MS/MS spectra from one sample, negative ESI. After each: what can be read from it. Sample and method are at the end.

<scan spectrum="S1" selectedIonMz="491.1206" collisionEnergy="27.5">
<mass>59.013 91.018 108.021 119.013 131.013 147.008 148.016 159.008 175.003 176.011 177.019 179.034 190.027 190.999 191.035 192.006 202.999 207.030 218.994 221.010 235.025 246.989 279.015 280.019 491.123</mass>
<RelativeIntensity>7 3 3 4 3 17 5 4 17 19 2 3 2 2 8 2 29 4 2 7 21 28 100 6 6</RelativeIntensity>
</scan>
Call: C23H23O12-; most likely C23H24O12 as [M-H]-. No structure assigned. Confidence 0.86.
Peaks: 191.035 = C10H7O4- | 235.025 = C11H7O6- | 279.015 = C12H7O8- | 491.123 = C23H23O12- (precursor)

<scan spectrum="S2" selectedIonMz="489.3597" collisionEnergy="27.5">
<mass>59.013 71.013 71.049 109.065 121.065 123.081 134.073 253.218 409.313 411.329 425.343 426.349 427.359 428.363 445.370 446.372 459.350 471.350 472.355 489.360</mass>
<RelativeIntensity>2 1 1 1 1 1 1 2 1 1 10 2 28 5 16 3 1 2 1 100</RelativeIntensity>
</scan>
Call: Best ion formula, uncertain: C30H49O5-. Confidence 0.65.
Peaks: 253.218 = C16H29O2- | 425.343 = C29H45O2- | 427.359 = C29H47O2- | 445.370 = C29H49O3- | 489.360 = C30H49O5- (precursor)

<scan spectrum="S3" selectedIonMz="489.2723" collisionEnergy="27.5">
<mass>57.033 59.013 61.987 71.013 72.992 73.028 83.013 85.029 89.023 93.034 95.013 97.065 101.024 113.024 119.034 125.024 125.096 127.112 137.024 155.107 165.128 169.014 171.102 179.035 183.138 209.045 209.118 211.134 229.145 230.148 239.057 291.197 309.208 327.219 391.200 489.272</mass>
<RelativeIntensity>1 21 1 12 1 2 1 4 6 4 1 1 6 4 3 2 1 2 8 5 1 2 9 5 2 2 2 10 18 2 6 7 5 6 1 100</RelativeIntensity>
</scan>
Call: C24H41O10-; most likely C24H42O10 as [M-H]-. No structure assigned. Class: Fatty Acyls. Confidence 0.97.
Peaks: 113.024 = C5H5O3- | 119.034 = C4H7O4- | 125.024 = C6H5O3- | 125.096 = C8H13O- | 127.112 = C8H15O- | 137.024 = C7H5O3- | 155.107 = C9H15O2- | 165.128 = C11H17O- | 169.014 = C7H5O5- | 171.102 = C9H15O3- | 179.035 = C9H7O4- | 183.138 = C11H19O2- | 209.045 = C10H9O5- | 209.118 = C12H17O3- | 211.134 = C12H19O3- | 229.145 = C12H21O4- | 239.057 = C11H11O6- | 291.197 = C18H27O3- | 309.208 = C18H29O4- | 327.219 = C18H31O5- | 489.272 = C24H41O10- (precursor)
Possible structures for C24H42O10 [M-H]- (probability): CCC=CCC(O)C(C=CC(O)CCCCCCCC(=O)O)OC1OC(CO)C(O)C(O)C1O (in silico): 13% | other: 87%

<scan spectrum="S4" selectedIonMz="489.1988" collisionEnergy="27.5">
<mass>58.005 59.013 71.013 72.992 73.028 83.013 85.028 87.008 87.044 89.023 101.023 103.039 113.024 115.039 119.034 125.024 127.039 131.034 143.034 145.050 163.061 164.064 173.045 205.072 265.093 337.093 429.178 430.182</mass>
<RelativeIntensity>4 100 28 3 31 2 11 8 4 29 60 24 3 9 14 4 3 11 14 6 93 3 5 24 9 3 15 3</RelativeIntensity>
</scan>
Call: Formula candidates: C23H29N4O8- (93% of fragment height). Losses from the precursor: C2H4O2 to 429.178.

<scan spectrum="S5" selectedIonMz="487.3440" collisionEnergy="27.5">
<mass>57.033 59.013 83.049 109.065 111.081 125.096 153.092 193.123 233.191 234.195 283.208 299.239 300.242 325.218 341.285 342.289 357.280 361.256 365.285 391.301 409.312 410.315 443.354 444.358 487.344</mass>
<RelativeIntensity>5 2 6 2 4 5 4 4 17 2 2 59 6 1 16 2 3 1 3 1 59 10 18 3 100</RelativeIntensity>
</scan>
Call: Best ion formula, uncertain: C30H47O5-. Confidence 0.54.
Peaks: 125.096 = C8H13O- | 153.092 = C9H13O2- | 193.123 = C12H17O2- | 233.191 = C16H25O- | 299.239 = C21H31O- | 341.285 = C24H37O- | 357.280 = C24H37O2- | 365.285 = C26H37O- | 409.312 = C28H41O2- | 443.354 = C29H47O3- | 487.344 = C30H47O5- (precursor)

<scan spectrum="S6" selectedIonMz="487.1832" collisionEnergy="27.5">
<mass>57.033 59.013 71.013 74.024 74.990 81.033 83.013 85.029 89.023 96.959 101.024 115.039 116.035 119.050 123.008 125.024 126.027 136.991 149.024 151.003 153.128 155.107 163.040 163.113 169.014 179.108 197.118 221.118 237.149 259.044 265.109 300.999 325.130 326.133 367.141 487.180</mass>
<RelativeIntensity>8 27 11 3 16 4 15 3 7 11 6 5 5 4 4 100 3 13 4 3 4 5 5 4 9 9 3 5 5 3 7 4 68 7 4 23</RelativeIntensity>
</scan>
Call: Formula candidates: C23H27N4O8- (78% of fragment height). Losses from the precursor: C6H10O5 to 325.130.

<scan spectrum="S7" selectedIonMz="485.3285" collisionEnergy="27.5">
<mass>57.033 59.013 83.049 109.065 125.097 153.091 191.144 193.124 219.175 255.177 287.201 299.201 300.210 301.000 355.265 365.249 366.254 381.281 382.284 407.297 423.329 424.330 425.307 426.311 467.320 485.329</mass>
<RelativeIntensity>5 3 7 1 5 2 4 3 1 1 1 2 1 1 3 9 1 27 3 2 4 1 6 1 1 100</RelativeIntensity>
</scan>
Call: Best ion formula, uncertain: C30H45O5-. Confidence 0.55.
Peaks: 125.097 = C8H13O- | 153.091 = C9H13O2- | 191.144 = C13H19O- | 193.124 = C12H17O2- | 299.201 = C20H27O2- | 355.265 = C24H35O2- | 365.249 = C25H33O2- | 381.281 = C26H37O2- | 407.297 = C28H39O2- | 423.329 = C29H43O2- | 425.307 = C28H41O3- | 485.329 = C30H45O5- (precursor)

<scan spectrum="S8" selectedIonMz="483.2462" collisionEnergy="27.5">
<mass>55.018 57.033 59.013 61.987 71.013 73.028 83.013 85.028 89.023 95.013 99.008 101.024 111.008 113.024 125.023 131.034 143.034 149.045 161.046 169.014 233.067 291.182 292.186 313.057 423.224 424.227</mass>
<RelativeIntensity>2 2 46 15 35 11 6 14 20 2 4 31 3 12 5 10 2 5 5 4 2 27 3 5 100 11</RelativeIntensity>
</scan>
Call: Formula candidates: C22H35N4O8- (83% of fragment height).

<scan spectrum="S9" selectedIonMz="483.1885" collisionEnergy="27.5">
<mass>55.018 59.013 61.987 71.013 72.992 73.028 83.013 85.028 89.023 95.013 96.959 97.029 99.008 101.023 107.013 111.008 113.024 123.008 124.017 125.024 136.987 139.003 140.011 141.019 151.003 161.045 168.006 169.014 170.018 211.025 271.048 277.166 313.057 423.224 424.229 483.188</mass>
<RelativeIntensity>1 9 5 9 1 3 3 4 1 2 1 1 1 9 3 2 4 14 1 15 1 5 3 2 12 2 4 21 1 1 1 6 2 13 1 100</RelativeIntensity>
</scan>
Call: Formula candidates: C24H27N4O7- (82% of fragment height).

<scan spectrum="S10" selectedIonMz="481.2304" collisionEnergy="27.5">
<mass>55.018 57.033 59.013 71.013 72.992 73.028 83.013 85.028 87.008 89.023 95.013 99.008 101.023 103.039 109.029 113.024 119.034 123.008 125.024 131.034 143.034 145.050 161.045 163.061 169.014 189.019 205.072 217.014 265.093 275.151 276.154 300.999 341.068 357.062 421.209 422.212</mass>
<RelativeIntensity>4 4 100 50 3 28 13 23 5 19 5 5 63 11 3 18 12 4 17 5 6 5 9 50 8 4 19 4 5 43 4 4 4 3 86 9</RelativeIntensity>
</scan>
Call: Formula candidates: C22H33N4O8- (87% of fragment height). Losses from the precursor: C2H4O2 to 421.209.

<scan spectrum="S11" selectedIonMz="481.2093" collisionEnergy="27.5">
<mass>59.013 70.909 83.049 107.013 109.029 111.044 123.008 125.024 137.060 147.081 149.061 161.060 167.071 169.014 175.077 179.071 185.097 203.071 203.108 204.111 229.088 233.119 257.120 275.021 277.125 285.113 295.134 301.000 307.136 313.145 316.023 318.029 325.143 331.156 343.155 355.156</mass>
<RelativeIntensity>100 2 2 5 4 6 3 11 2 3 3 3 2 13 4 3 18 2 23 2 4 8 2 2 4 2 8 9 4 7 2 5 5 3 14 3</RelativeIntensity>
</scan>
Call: Formula candidates: C25H29N4O6- (88% of fragment height).

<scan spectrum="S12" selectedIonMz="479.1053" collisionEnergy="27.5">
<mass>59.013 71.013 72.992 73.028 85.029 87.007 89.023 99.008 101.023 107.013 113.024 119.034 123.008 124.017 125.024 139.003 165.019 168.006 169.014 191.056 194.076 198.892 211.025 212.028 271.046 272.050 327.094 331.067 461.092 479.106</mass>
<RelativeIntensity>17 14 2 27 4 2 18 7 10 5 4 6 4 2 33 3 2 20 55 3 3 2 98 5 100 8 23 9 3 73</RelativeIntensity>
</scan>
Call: Likely metal adduct ion. Confidence 0.57.

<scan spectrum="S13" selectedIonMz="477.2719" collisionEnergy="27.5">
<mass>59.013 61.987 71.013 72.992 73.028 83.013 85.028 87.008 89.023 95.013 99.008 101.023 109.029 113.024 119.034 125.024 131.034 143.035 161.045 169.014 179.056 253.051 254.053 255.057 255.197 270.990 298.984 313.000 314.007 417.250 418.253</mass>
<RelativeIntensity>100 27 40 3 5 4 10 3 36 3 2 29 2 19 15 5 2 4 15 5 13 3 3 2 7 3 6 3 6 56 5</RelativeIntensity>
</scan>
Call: Formula candidates: C24H37N4O6- (79% of fragment height). Losses from the precursor: C2H4O2 to 417.250.

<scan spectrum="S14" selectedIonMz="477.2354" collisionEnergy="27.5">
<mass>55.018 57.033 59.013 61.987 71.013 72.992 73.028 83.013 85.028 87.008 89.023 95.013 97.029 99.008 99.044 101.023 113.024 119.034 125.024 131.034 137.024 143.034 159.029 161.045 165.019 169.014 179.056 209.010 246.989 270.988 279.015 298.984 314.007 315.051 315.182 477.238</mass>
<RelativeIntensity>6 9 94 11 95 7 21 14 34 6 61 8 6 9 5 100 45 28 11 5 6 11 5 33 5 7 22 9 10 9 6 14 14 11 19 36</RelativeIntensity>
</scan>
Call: Formula candidates: C23H33N4O7- (87% of fragment height).

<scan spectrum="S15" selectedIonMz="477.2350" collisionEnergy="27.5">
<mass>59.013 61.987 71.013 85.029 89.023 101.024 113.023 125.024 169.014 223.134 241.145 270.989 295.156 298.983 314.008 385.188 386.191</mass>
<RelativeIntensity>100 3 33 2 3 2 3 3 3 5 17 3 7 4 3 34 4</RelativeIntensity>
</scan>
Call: Formula candidates: C23H33N4O7- (75% of fragment height).

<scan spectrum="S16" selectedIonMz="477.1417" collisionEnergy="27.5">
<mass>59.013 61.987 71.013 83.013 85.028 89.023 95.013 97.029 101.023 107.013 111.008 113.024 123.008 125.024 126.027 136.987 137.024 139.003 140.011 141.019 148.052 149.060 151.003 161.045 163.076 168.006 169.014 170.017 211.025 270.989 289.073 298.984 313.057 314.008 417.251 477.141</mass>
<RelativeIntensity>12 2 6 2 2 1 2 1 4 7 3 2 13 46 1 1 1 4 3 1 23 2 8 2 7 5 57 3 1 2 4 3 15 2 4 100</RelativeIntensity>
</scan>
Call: Tentatively C=CCc1ccc(OC2OC(COC(=O)c3cc(O)c(O)c(O)c3)C(O)C(O)C2O)c(OC)c1 or a related isomer (C23H26O11, [M-H]-). Confidence 0.51.
Peaks: 125.024 = C6H5O3- | 148.052 = C9H8O2-• | 163.076 = C10H11O2- | 169.014 = C7H5O5- | 289.073 = C15H13O6- | 313.057 = C13H13O9- | 477.141 = C23H25O11- (precursor)
Possible structures for C23H26O11 [M-H]- (probability): C=CCc1ccc(OC2OC(COC(=O)c3cc(O)c(O)c(O)c3)C(O)C(O)C2O)c(OC)c1: 40% | other: 60%

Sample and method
Species named by the depositors: Vernicia fordii
MS platform: Q Exactive
Dataset: Reference metabolome of Vernicia fordii, several tissues, redundant spectra removed
